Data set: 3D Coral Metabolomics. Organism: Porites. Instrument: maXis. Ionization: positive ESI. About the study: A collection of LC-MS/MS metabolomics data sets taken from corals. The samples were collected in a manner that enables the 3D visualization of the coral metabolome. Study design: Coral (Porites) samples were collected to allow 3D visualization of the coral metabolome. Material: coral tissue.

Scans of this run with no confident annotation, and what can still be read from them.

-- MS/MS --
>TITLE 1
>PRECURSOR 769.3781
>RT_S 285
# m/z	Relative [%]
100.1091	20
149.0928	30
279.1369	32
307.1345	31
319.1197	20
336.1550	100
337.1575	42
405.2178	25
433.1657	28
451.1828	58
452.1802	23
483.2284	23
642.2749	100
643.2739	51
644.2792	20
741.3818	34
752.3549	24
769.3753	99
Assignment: Mass differences fit NH3 to 752.3549, CO to 741.3818.

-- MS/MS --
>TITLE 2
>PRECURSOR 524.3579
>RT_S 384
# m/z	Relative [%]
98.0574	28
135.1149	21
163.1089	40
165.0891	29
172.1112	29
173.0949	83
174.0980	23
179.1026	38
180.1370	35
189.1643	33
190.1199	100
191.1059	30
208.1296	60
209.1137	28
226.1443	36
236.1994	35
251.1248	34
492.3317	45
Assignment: Mass differences fit CH4O to 492.3317.

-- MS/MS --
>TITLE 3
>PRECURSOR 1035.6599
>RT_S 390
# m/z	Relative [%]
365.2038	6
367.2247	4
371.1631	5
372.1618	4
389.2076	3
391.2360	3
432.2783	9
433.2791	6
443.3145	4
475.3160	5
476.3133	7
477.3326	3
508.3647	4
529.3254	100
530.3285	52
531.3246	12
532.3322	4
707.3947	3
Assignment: Ion formula C56H92N4NaO12+; adduct and structure open. Much of the strong signal is not assigned to this ion.

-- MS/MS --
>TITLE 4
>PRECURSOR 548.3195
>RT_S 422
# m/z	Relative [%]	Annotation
104.1034	15
176.0689	14	C8H11NNaO2+
194.0781	14	C8H13NNaO3+
201.1203	15
252.1192	15	C11H19NNaO4+
308.1461	60	C14H23NNaO5+
309.1538	21	C13H25O8+
324.1429	27
344.2186	55	C19H31NNaO3+
345.2187	17	C25H29O+
371.9898	11
380.1682	56
381.1651	11
458.2832	23
476.2975	54
530.3077	38	C28H45NNaO7+ (H2O lost)
546.4327	13
548.3189	100	precursor
Assignment: Best ion formula, uncertain: C28H47NNaO8+. Likely class: Peptidomimetics.
Structure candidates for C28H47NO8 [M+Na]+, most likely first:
Tumonoic Acid B, CCCCCCCC=C(C)C(O)C(C)C(=O)N1CCCC1C(=O)OC(C(=O)OC(C)C(=O)O)C(C)CC, p=0.38
CCCCCCCC=C(C)C(O)C(C)C(=O)N1CCCC1C(=O)OC(C(=O)OC(C)C(=O)OC)C(C)C (in silico), p=0.03
none of these, p=0.59

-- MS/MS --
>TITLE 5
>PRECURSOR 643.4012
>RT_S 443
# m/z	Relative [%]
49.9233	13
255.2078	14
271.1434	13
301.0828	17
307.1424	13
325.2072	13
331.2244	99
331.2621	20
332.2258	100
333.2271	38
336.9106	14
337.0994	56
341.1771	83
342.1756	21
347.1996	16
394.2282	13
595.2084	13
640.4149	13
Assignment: Unknown.

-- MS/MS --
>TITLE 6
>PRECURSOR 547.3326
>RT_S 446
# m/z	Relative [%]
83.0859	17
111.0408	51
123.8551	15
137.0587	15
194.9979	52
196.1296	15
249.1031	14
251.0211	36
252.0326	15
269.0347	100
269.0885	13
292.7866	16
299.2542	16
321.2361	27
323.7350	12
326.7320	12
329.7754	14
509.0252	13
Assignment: By mass alone: 83.0859 C6H11+.

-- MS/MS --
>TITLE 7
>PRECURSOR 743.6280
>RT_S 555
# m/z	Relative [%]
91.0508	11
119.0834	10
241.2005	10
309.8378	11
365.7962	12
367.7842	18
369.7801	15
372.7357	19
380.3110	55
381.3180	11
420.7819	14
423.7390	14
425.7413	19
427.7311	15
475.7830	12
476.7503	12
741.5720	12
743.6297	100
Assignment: No confident match or formula.
